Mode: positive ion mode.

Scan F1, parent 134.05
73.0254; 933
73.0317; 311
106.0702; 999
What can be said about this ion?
Reads as inorganic or metal-containing ion. This scan alone may not settle the call. (p = 0.78). tR 534 s.

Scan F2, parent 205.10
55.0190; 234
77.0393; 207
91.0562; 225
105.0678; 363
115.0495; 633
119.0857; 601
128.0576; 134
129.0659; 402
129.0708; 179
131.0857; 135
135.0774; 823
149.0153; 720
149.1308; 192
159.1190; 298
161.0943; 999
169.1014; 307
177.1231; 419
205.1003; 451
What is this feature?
Small ions: 169.1014 C13H13+, 131.0857 C10H11+, 129.0659 C5H9N2O2+. tR 535 s.

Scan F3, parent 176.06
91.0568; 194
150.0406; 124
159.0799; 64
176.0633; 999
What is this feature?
Reads as inorganic or metal-containing ion. This scan alone may not settle the call. (p = 0.78). tR 536 s.

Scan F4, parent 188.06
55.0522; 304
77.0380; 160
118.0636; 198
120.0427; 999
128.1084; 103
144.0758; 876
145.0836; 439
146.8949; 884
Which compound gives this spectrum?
Reads as inorganic or metal-containing ion. This scan alone may not settle the call. (p = 0.78). tR 537 s.

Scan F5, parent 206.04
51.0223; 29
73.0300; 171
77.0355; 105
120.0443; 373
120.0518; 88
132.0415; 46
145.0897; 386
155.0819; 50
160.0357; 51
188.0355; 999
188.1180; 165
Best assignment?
Reads as inorganic or metal-containing ion. This scan alone may not settle the call. (p = 0.78). tR 539 s.

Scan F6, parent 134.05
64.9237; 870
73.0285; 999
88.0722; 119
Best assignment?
Reads as inorganic or metal-containing ion. This scan alone may not settle the call. (p = 0.78). tR 539 s.

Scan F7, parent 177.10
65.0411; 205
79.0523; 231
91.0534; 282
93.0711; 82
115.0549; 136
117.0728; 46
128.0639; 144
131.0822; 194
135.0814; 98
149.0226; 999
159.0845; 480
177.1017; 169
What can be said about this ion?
Reads as inorganic or metal-containing ion. This scan alone may not settle the call. (p = 0.78). tR 540 s.

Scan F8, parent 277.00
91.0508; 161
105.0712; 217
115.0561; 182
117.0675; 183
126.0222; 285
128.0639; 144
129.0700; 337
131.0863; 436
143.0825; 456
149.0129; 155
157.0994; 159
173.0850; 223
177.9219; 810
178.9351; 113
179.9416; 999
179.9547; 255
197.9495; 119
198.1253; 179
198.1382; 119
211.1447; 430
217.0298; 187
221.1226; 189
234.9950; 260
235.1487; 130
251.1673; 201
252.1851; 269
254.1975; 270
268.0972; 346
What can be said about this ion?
Reads as inorganic or metal-containing ion. This scan alone may not settle the call. (p = 0.78). tR 540 s.

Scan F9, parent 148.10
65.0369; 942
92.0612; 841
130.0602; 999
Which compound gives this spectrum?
Reads as inorganic or metal-containing ion. This scan alone may not settle the call. (p = 0.78). tR 542 s.

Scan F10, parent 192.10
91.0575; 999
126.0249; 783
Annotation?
Reads as inorganic or metal-containing ion. This scan alone may not settle the call. (p = 0.78). tR 542 s.

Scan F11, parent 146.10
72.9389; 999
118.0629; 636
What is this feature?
Reads as inorganic or metal-containing ion. This scan alone may not settle the call. (p = 0.78). tR 542 s.

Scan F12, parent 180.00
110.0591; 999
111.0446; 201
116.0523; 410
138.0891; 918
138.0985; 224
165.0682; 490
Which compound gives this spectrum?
Reads as inorganic or metal-containing ion. This scan alone may not settle the call. (p = 0.78). tR 543 s.

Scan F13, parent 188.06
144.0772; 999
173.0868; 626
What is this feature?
Reads as inorganic or metal-containing ion. This scan alone may not settle the call. (p = 0.78). tR 544 s.

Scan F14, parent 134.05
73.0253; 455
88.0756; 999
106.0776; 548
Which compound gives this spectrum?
Reads as inorganic or metal-containing ion. This scan alone may not settle the call. (p = 0.78). tR 545 s.

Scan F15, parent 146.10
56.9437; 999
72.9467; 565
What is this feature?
Reads as inorganic or metal-containing ion. This scan alone may not settle the call. (p = 0.78). tR 545 s.

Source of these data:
Sample origin: Mus musculus
MS platform: ABI Sciex 5600 TripleTOF
Sample metadata: genotype: Ahr heterozygous (Ahr+/-); material: serum; treatment: none (chow diet); chromatography: Reversed phase; ACQUITY UPLC BEH C18 (100 x 2.1mm,1.7um)
Study: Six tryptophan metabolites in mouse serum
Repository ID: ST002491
